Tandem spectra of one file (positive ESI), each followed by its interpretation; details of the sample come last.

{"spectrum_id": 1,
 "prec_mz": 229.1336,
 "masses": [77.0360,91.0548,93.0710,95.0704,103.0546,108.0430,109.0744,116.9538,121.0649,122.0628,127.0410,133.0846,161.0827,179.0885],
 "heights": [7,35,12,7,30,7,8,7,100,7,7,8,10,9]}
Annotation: Likely formula C14H16N2O ([M+H]+, ion C14H17N2O+). Confidence 0.83. RT = 1.4 min.
Structure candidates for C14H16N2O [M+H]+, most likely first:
  4-[2-(pyridin-4-ylmethylamino)ethyl]phenol, Oc1ccc(CCNCc2ccncc2)cc1: 0.06
  4-[2-(pyridin-2-ylmethylamino)ethyl]phenol, Oc1ccc(CCNCc2ccccn2)cc1: 0.04
  other: 0.90

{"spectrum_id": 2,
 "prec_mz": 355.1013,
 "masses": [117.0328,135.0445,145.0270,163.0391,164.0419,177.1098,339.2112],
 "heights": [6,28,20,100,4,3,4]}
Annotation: Ion formula probably C16H19O9+. This ion alone may not settle the call. Confidence 0.84. RT = 2.5 min

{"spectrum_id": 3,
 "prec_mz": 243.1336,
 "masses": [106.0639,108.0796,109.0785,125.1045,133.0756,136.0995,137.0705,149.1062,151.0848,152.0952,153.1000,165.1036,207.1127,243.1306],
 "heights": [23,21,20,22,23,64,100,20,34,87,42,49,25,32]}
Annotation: Neutral losses: 2 H2O to 207.1127. Ion formula probably C11H19N2O4+. This ion alone may not settle the call. RT = 2.3 min

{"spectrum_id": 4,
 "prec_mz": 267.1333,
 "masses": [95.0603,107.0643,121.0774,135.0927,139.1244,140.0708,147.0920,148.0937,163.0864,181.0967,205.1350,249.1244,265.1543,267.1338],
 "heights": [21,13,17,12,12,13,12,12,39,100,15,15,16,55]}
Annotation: Likely formula C13H18N2O4 ([M+H]+, ion C13H19N2O4+). Confidence 0.79. RT = 1.7 min.
Structure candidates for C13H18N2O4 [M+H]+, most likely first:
  CC(O)C1C(=O)N2C(C(=O)O)=C(C3CCNC3)CC12: 0.15
  other: 0.85

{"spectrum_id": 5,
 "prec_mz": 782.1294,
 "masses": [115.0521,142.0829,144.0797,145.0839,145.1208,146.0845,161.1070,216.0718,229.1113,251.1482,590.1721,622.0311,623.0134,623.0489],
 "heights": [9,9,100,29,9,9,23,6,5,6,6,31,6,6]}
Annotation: By mass alone: 161.1070 C10H13N2+, 144.0797 C10H10N+. Formula: undetermined. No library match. RT = 2.3 min

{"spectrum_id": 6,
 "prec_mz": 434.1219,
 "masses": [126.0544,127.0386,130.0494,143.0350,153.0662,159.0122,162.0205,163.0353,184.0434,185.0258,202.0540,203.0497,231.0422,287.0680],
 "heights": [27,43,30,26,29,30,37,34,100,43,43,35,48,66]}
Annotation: Neutral losses: C8H13NO5 to 231.0422. Likely formula C16H23N3O9S ([M+H]+, ion C16H24N3O9S+). Class: Carboxylic acids and derivatives. Confidence 0.72. RT = 2.0 min

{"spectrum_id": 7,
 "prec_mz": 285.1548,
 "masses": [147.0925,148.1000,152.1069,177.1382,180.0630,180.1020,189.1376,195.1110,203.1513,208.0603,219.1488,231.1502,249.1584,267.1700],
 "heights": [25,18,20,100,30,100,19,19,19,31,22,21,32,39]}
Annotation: By mass alone: 152.1069 C9H14NO+. Formula: undetermined. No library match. RT = 1.5 min

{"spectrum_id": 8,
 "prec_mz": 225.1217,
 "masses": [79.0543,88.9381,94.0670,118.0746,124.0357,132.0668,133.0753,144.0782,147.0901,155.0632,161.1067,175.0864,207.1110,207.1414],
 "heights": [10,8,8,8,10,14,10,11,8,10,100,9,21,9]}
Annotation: Neutral losses: H2O to 207.1110, CH2O2 + H2O to 161.1067. By mass alone: 161.1067 C10H13N2+, 133.0753 C8H9N2+, 79.0543 C6H7+. Formula: undetermined. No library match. RT = 2.3 min

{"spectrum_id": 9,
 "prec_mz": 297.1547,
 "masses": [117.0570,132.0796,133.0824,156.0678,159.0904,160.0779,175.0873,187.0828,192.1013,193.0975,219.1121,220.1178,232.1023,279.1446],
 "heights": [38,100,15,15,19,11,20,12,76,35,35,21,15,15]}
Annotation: Neutral losses: H2O to 279.1446. Formula: undetermined. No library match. RT = 1.8 min

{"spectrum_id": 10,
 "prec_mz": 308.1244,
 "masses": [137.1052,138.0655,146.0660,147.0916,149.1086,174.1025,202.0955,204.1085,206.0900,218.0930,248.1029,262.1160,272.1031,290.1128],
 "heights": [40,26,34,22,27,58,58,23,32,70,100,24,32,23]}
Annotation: Neutral losses: H2O to 290.1128, 2 H2O to 272.1031, C2H4O2 to 248.1029. Composition C14H18N3O5+; not identified further. This scan alone may not settle the call. RT = 1.3 min

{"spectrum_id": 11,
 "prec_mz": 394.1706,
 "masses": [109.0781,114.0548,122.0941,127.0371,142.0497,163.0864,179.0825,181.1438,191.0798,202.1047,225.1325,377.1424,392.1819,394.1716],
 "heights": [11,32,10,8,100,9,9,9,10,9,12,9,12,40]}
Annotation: Ion formula probably C17H24N5O6+. Class: Carboxylic acids and derivatives. This scan alone may not settle the call. Confidence 0.85. RT = 1.6 min

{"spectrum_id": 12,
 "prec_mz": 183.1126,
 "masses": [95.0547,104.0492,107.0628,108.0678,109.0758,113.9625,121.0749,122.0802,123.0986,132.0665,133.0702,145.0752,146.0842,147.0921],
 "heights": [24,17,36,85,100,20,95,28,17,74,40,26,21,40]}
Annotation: Neutral losses: 2 H2O to 147.0921. Likely formula C9H14N2O2 ([M+H]+, ion C9H15N2O2+). RT = 2.1 min

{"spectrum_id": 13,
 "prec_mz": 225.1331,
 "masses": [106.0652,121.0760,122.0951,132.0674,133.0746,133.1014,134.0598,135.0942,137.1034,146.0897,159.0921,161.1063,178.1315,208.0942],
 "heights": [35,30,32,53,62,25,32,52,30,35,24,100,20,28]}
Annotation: By mass alone: 121.0760 C7H9N2+, 106.0652 C7H8N+. Formula: undetermined. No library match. RT = 1.5 min

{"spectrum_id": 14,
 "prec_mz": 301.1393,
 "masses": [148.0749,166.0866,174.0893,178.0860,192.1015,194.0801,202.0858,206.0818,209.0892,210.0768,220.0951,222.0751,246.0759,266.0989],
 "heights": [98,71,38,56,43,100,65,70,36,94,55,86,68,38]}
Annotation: Neutral losses: C3H9NO2 to 210.0768. By mass alone: 166.0866 C9H12NO2+. Formula: undetermined. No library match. RT = 2.0 min

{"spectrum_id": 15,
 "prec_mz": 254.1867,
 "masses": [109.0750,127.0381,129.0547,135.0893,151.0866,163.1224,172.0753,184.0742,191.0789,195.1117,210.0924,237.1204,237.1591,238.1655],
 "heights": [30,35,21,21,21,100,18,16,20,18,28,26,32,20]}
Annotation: Neutral losses: NH3 to 237.1591, C3H9NO2 to 163.1224. By mass alone: 163.1224 C10H15N2+, 151.0866 C8H11N2O+, 109.0750 C6H9N2+. Formula: undetermined. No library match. RT = 1.5 min

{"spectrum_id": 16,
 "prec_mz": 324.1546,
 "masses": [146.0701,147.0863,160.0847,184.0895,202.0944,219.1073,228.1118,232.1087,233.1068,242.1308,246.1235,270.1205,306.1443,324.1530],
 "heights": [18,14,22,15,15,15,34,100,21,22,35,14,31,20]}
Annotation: Neutral losses: H2O to 306.1443. By mass alone: 146.0701 C8H8N3+. Formula candidates: C15H22N3O5+, score 0.73. If right, neutral C15H21N3O5, [M+H]+. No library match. RT = 2.5 min

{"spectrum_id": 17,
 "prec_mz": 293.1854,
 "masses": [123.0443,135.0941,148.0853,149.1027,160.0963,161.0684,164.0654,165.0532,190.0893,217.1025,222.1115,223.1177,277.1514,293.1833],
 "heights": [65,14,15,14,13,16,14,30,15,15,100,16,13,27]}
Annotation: Likely formula C16H24N2O3 ([M+H]+, ion C16H25N2O3+). RT = 1.4 min

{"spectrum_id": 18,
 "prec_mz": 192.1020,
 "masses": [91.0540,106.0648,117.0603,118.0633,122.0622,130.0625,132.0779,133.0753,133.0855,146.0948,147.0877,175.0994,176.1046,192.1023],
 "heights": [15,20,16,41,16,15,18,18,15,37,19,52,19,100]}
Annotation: Composition C11H14NO2+; not identified further. This scan alone may not settle the call. RT = 1.7 min

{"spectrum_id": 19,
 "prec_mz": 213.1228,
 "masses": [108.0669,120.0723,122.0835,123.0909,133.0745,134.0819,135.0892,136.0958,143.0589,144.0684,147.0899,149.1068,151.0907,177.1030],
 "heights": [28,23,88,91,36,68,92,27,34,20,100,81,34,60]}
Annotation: Neutral losses: CH2O2 + H2O to 149.1068. Composition C10H17N2O3+; not identified further. This ion alone may not settle the call. RT = 2.2 min

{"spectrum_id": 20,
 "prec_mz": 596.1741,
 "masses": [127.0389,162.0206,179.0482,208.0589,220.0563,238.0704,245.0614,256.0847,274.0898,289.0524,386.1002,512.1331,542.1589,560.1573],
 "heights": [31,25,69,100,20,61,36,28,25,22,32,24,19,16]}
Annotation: By mass alone: 127.0389 C6H7O3+. Formula: undetermined. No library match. RT = 1.4 min

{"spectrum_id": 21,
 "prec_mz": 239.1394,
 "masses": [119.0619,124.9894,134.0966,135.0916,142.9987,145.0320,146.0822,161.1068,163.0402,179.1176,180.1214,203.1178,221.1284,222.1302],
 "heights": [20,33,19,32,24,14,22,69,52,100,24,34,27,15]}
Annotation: Neutral losses: H2O to 221.1284, 2 H2O to 203.1178, C2H4O2 to 179.1176. Ion formula probably C12H19N2O3+. Confidence 0.59. RT = 2.6 min

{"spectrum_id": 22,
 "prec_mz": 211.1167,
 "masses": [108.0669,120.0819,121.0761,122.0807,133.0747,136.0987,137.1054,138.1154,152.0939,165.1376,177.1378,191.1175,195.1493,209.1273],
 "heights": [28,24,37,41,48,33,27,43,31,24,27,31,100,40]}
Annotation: Formula: undetermined. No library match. RT = 1.5 min

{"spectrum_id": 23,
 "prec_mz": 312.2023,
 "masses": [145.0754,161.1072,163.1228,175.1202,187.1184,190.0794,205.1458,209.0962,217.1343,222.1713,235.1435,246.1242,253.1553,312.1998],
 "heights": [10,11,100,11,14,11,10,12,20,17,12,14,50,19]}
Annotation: By mass alone: 163.1228 C10H15N2+, 161.1072 C10H13N2+, 145.0754 C9H9N2+. Formula: undetermined. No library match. RT = 1.9 min

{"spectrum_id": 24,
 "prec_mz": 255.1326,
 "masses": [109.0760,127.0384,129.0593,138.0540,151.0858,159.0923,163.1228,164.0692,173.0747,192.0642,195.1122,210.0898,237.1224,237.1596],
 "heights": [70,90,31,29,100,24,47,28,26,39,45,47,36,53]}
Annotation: Neutral losses: H2O to 237.1224, C2H4O2 to 195.1122, C3H9NO2 to 164.0692. Likely formula C12H18N2O4 ([M+H]+, ion C12H19N2O4+). This scan alone may not settle the call. Confidence 0.74. RT = 1.5 min.
Structure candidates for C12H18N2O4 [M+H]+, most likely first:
  pyrraline, NC(CCCCn1c(C=O)ccc1CO)C(=O)O: 0.30
  other: 0.70

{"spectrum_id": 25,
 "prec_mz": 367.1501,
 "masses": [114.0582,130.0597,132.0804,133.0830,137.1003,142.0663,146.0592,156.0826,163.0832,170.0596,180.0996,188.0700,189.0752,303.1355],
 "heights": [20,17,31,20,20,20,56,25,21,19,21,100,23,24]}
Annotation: Ion formula probably C17H23N2O7+. Confidence 0.61. RT = 2.4 min.
Structure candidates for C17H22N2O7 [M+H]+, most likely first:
  O=C(O)C(Cc1c[nH]c2ccccc12)NCC(=O)C(O)C(O)C(O)CO: 0.27
  N-(1-Deoxy-1-fructosyl)tryptophan, O=C(O)C(Cc1c[nH]c2ccccc12)NCC1(O)OC(CO)C(O)C1O: 0.03
  other: 0.70

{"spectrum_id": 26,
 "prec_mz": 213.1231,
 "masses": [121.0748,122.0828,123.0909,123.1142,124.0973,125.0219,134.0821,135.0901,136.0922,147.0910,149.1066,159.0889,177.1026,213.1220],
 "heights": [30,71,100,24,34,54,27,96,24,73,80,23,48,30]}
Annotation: Neutral losses: 2 H2O to 177.1026, CH2O2 + H2O to 149.1066. Likely formula C10H16N2O3 ([M+H]+, ion C10H17N2O3+). RT = 1.7 min

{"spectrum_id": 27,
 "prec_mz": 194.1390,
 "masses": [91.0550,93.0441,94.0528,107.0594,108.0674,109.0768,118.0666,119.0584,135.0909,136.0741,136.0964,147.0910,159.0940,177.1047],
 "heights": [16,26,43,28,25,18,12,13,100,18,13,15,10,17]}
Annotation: By mass alone: 147.0910 C9H11N2+, 135.0909 C8H11N2+, 107.0594 C6H7N2+, 93.0441 C5H5N2+. Formula candidates: C9H16N5+, score 0.16. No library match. RT = 1.4 min

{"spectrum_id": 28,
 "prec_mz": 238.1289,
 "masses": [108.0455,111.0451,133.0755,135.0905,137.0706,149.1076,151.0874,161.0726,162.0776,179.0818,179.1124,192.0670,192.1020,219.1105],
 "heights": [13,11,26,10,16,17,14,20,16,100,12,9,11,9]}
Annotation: By mass alone: 137.0706 C7H9N2O+, 133.0755 C8H9N2+. Formula candidates: C10H16N5O2+, score 0.09. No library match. RT = 1.6 min

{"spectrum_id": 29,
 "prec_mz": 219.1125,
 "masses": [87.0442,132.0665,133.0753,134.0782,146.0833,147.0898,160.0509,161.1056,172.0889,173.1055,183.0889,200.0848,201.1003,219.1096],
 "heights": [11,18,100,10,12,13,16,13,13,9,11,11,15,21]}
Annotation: Likely formula C12H14N2O2 ([M+H]+, ion C12H15N2O2+). Confidence 0.81. RT = 1.4 min

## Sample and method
Source: Solanum tuberosum
MS platform: maXis Impact
This injection: strain: Purple Majesty; flesh color: Purple; treatment: Fries; material: potato tuber; method: C18 reversed-phase, positive polarity, maXis Impact
Project: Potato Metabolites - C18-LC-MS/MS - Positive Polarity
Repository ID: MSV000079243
